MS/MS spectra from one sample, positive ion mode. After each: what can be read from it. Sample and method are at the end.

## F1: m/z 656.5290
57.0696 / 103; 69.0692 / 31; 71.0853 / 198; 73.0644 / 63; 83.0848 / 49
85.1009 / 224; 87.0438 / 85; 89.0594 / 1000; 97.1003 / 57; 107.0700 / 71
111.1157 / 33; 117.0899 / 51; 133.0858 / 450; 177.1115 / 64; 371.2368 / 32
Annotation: [M+NH4]+ of C34H70O10; probably CCCCCCCCCCCCCCCCOCCOCCOCCOCCOCCOCCOCCOCCOCCO or a near isomer. Likely class: Organooxygen compounds. tR 1296 s.
Structure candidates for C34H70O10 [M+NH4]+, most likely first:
  CCCCCCCCCCCCCCCCOCCOCCOCCOCCOCCOCCOCCOCCOCCO: 0.71
  something else: 0.29
Annotated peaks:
  117.0899: C6H13O2+
  107.0700: C4H11O3+
  97.1003: C7H13+
  87.0438: C4H7O2+
  85.1009: C6H13+
  83.0848: C6H11+
  73.0644: C4H9O+
  71.0853: C5H11+
  57.0696: C4H9+

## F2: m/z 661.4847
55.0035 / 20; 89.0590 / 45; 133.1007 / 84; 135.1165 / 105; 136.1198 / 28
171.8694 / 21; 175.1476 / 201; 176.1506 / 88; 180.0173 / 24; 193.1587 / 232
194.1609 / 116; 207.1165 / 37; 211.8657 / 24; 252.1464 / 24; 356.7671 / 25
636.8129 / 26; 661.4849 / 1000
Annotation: [M+Na]+ of C34H70O10; a weak lead is CCCCCCCCCCCCCCCCOCCOCCOCCOCCOCCOCCOCCOCCOCCO or something close to it. Likely class: Organooxygen compounds. This ion alone may not settle the call. tR 1297 s.
Annotated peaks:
  661.4849: C34H70NaO10+ (precursor)
  207.1165: C16H15+
  193.1587: C13H21O+
  175.1476: C13H19+
  135.1165: C10H15+
  133.1007: C10H13+

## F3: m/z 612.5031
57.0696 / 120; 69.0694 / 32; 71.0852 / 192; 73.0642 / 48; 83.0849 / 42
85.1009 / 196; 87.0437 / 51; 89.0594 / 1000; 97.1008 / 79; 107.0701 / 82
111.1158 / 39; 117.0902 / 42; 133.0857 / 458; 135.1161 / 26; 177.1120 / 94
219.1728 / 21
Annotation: [M+NH4]+ of C32H66O9; a weak lead is CCCCCCCCCCCCCCCCOCCOCCOCCOCCOCCOCCOCCOCCO or something close to it. Likely class: Organooxygen compounds. tR 1297 s.
Structure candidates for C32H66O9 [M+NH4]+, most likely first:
  CCCCCCCCCCCCCCCCOCCOCCOCCOCCOCCOCCOCCOCCO: 0.70
  something else: 0.30
Annotated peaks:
  117.0902: C6H13O2+
  107.0701: C4H11O3+
  97.1008: C7H13+
  87.0437: C4H7O2+
  85.1009: C6H13+
  83.0849: C6H11+
  73.0642: C4H9O+
  71.0852: C5H11+
  57.0696: C4H9+

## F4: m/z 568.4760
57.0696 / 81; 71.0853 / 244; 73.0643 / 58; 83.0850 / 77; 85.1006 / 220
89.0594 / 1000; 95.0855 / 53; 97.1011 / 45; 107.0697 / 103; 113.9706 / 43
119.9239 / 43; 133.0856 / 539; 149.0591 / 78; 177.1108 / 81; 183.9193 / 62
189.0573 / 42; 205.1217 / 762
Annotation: [M+NH4]+ of C30H62O8; a weak lead is CCCCCCCCCCCCCCCCOCCOCCOCCOCCOCCOCCOCCO or something close to it. Likely class: Organooxygen compounds. tR 1300 s.
Structure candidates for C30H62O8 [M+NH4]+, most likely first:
  CCCCCCCCCCCCCCCCOCCOCCOCCOCCOCCOCCOCCO: 0.62
  something else: 0.38
Annotated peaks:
  205.1217: C13H17O2+
  149.0591: C9H9O2+
  107.0697: C4H11O3+
  97.1011: C7H13+
  95.0855: C7H11+
  85.1006: C6H13+
  83.0850: C6H11+
  73.0643: C4H9O+
  71.0853: C5H11+
  57.0696: C4H9+

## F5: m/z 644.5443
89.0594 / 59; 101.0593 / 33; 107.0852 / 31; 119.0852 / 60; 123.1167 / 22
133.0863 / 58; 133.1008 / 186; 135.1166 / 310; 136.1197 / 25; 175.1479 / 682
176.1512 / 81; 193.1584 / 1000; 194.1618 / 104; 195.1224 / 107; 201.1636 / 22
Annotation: Ranked ion formulas (unconfirmed): C37H74NO7+ (score 0.67, explains 83%). If C37H74NO7+: assigned ions: 195.1224 C8H19O5+, 193.1584 C13H21O+, 175.1479 C13H19+, 135.1166 C10H15+, 133.1008 C10H13+, 119.0852 C9H11+. tR 1303 s.

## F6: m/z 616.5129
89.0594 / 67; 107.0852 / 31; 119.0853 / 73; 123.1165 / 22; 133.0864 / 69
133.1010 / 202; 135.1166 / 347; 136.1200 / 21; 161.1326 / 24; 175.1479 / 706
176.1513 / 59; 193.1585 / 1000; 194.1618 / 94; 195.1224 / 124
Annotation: Ranked ion formulas (unconfirmed): C35H70NO7+ (score 0.52, explains 82%). If C35H70NO7+: peaks explained: 195.1224 C8H19O5+, 193.1585 C13H21O+, 175.1479 C13H19+, 135.1166 C10H15+, 133.1010 C10H13+, 119.0853 C9H11+. tR 1303 s.

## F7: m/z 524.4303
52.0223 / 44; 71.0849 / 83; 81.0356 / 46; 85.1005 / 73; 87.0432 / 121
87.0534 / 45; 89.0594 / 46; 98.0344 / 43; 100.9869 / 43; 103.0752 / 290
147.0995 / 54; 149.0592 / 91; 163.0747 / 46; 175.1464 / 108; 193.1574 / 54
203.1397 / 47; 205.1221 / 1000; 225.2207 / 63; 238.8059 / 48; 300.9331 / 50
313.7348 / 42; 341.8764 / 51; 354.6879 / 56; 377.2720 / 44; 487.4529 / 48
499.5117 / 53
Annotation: Best ion formula, uncertain: C31H58NO5+. tR 1305 s.
Annotated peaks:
  225.2207: C15H29O+
  205.1221: C13H17O2+
  193.1574: C13H21O+
  163.0747: C10H11O2+
  149.0592: C9H9O2+
  103.0752: C5H11O2+
  100.9869: C3HO4+
  87.0432: C4H7O2+
  85.1005: C6H13+
  71.0849: C5H11+

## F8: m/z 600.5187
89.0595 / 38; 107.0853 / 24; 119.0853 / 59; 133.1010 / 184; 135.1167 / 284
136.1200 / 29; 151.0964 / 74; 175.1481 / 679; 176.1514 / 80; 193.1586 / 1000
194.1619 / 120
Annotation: Ranked ion formulas (unconfirmed): C35H70NO6+ (score 0.88, explains 79%). If right, neutral C35H66O6, [M+NH4]+. If C35H70NO6+: assigned ions: 193.1586 C13H21O+, 175.1481 C13H19+, 151.0964 C6H15O4+, 135.1167 C10H15+, 133.1010 C10H13+, 119.0853 C9H11+. tR 1307 s.

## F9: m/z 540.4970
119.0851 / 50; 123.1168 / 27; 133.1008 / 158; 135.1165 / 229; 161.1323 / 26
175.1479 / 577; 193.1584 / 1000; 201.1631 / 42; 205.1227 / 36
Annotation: Likely formula C33H62O4 ([M+NH4]+, ion C33H66NO4+). tR 1312 s.
Annotated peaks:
  201.1631: C15H21+
  193.1584: C13H21O+
  175.1479: C13H19+
  135.1165: C10H15+
  133.1008: C10H13+
  119.0851: C9H11+

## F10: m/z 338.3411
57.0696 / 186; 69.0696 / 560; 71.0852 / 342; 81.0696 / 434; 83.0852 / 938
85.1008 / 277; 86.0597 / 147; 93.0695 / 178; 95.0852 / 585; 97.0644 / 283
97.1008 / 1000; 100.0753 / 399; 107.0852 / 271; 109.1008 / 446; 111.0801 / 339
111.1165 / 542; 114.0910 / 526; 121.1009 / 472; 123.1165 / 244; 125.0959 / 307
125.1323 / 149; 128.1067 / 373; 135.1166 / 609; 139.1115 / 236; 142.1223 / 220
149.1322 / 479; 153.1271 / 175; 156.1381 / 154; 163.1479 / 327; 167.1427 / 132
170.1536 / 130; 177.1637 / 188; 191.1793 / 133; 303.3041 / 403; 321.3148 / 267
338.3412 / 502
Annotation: Likely formula C22H43NO ([M+H]+, ion C22H44NO+). Likely class: Fatty Acyls. tR 1326 s.
Annotated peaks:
  338.3412: C22H44NO+ (precursor)
  321.3148: C22H41O+ (NH3 lost)
  303.3041: C22H39+ (H2O + NH3 lost)
  177.1637: C13H21+
  170.1536: C10H20NO+
  167.1427: C11H19O+
  163.1479: C12H19+
  156.1381: C9H18NO+
  153.1271: C10H17O+
  149.1322: C11H17+
  142.1223: C8H16NO+
  139.1115: C9H15O+
  135.1166: C10H15+
  128.1067: C7H14NO+
  125.1323: C9H17+
  125.0959: C8H13O+
  123.1165: C9H15+
  121.1009: C9H13+
  114.0910: C6H12NO+
  111.1165: C8H15+
  111.0801: C7H11O+
  109.1008: C8H13+
  107.0852: C8H11+
  100.0753: C5H10NO+
  97.1008: C7H13+
  97.0644: C6H9O+
  95.0852: C7H11+
  93.0695: C7H9+
  86.0597: C4H8NO+
  85.1008: C6H13+
  83.0852: C6H11+
  81.0696: C6H9+
  71.0852: C5H11+
  69.0696: C5H9+
  57.0696: C4H9+

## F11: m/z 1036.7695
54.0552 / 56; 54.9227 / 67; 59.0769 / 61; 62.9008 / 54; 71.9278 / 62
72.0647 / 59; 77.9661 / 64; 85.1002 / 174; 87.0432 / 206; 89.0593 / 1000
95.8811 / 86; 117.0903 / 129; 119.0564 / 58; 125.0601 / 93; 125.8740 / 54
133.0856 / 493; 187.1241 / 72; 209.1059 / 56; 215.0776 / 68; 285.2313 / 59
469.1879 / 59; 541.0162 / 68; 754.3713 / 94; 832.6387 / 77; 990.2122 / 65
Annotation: Likely formula C52H106O18 ([M+NH4]+, ion C52H110NO18+). A better scan would help confirm this. tR 1328 s.
Structure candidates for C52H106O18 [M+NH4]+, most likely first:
  CCCCCCCCCCCCCCCCCCOCCOCCOCCOCCOCCOCCOCCOCCOCCOCCOCCOCCOCCOCCOCCOCCOCCO: 0.35
  something else: 0.65
Annotated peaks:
  133.0856: C6H13O3+
  125.0601: C7H9O2+
  117.0903: C6H13O2+
  89.0593: C4H9O2+
  87.0432: C4H7O2+
  85.1002: C6H13+

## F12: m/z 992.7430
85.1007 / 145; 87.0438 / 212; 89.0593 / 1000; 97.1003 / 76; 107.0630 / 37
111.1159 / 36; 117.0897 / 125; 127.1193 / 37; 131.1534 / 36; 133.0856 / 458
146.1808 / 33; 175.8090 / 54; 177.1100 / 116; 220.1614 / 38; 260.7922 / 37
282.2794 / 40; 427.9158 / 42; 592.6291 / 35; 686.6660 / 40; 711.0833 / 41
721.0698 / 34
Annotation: [M+NH4]+ of C50H102O17; a weak lead is CCCCCCCCCCCCCCCCCCOCCOCCOCCOCCOCCOCCOCCOCCOCCOCCOCCOCCOCCOCCOCCOCCO or something close to it. tR 1330 s.
Structure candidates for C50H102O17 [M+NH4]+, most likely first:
  CCCCCCCCCCCCCCCCCCOCCOCCOCCOCCOCCOCCOCCOCCOCCOCCOCCOCCOCCOCCOCCOCCO: 0.50
  CC(C)CCCCCCCCCCCCCCCOCCOCCOCCOCCOCCOCCOCCOCCOCCOCCOCCOCCOCCOCCOCCOCCO: 0.04
  something else: 0.46
Annotated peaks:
  133.0856: C6H13O3+
  97.1003: C7H13+
  89.0593: C4H9O2+
  87.0438: C4H7O2+
  85.1007: C6H13+

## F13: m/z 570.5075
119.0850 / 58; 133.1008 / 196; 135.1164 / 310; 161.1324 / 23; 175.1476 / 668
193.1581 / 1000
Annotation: Ranked ion formulas (unconfirmed): C34H68NO5+ (score 0.81, explains 100%). If right, neutral C34H64O5, [M+NH4]+. If C34H68NO5+: peaks explained: 193.1581 C13H21O+, 175.1476 C13H19+, 135.1164 C10H15+, 133.1008 C10H13+, 119.0850 C9H11+. tR 1332 s.

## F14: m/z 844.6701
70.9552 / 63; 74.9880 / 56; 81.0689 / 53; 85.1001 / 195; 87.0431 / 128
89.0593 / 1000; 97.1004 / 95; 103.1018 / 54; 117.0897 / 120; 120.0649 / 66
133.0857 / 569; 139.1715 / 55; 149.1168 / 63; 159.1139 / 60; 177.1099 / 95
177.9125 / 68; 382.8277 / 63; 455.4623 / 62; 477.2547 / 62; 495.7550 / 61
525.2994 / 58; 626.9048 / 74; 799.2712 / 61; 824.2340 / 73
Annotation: [M+NH4]+ of C44H90O13; a weak lead is CCCCCCCCCCOCCOCCOCCOCCOCCOCCOCCOCCOCCOCCOCCOCCOCCCCCCCCCC or something close to it. Likely class: Organooxygen compounds. tR 1335 s.
Structure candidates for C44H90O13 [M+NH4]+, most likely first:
  CCCCCCCCCCOCCOCCOCCOCCOCCOCCOCCOCCOCCOCCOCCOCCOCCCCCCCCCC: 0.34
  CCCCCCCCCCCCOCCOCCOCCOCCOCCOCCOCCOCCOCCOCCOCCOCCOCCCCCCCC: 0.19
  CCCCCCCCCCCCCOCCOCCOCCOCCOCCOCCOCCOCCOCCOCCOCCOCCOCCCCCCC: 0.05
  CCCCCCCCCCCCCCCOCCOCCOCCOCCOCCOCCOCCOCCOCCOCCOCCOCCOCCCCC: 0.04
  something else: 0.38
Annotated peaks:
  149.1168: C7H17O3+
  97.1004: C7H13+
  87.0431: C4H7O2+
  85.1001: C6H13+
  81.0689: C6H9+

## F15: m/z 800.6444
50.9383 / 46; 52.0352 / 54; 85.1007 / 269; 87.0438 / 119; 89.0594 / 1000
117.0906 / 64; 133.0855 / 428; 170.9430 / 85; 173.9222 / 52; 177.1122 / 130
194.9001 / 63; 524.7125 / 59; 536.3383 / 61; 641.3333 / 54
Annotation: Likely formula C42H86O12 ([M+NH4]+, ion C42H90NO12+). tR 1337 s.
Annotated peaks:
  117.0906: C6H13O2+
  87.0438: C4H7O2+
  85.1007: C6H13+

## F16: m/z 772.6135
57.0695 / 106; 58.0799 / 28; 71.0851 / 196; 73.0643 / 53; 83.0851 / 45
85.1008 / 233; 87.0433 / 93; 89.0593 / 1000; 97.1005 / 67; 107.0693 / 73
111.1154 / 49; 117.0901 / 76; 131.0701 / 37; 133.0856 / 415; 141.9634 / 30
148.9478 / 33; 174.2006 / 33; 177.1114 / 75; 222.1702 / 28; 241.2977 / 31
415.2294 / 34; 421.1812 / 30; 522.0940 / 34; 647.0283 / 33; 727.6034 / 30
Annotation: [M+NH4]+ of C40H82O12; a weak lead is CCCCCCCCCCCCCCCCCCOCCOCCOCCOCCOCCOCCOCCOCCOCCOCCOCCO or something close to it. Likely class: Organooxygen compounds. tR 1337 s.
Structure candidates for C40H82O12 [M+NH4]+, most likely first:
  CCCCCCCCCCCCCCCCCCOCCOCCOCCOCCOCCOCCOCCOCCOCCOCCOCCO: 0.57
  something else: 0.43
Annotated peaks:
  177.1114: C8H17O4+
  133.0856: C6H13O3+
  117.0901: C6H13O2+
  107.0693: C4H11O3+
  97.1005: C7H13+
  89.0593: C4H9O2+
  87.0433: C4H7O2+
  85.1008: C6H13+
  83.0851: C6H11+
  73.0643: C4H9O+
  71.0851: C5H11+
  57.0695: C4H9+

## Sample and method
Source given for the study: environmental samples
Mass spectrometer: Q Exactive
Study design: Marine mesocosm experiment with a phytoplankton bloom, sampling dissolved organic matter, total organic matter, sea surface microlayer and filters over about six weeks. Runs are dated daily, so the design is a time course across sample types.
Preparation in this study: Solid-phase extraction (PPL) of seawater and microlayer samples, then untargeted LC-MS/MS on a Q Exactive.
Setting: seaspray mesocosm
Material: filter
Extract: solid-phase extraction (PPL)
Project: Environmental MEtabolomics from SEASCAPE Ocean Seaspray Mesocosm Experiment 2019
